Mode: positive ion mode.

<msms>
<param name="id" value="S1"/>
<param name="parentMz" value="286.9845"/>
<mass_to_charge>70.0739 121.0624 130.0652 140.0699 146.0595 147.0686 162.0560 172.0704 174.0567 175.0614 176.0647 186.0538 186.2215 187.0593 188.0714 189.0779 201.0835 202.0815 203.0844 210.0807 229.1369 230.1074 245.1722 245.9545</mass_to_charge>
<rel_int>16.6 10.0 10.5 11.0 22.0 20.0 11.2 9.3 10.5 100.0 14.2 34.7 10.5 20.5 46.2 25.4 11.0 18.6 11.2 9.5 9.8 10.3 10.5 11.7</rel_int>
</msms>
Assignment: Unknown. Retention 707 s.

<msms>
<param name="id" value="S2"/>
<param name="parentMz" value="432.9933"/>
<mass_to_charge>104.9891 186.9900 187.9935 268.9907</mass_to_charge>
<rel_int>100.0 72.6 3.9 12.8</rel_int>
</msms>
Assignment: Candidate ion formulas, none certain: C12H11N4O10P2+ (100% of fragment height). Retention 763 s.

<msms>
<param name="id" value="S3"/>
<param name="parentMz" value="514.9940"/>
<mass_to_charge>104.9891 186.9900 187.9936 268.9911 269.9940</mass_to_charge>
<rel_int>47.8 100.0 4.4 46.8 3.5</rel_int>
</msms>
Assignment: Candidate ion formulas, none certain: C10H17N2O18P2+ (100% of fragment height). Retention 763 s.

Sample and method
Organism: Pseudomonas aeruginosa
Mass spectrometer: impact
Study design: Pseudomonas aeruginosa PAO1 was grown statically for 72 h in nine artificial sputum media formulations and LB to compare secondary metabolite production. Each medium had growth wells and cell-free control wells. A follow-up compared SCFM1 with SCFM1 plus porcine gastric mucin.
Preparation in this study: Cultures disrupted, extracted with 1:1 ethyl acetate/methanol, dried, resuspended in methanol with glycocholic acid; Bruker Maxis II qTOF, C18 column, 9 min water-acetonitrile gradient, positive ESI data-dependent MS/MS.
Setting: static 24-well plate, 37 C
Medium: LB
Strain: PAO1
Time: 72 h
Data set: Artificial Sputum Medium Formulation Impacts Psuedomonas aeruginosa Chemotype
Keywords: artificial sputum medium, ASM, Biofilm
MassIVE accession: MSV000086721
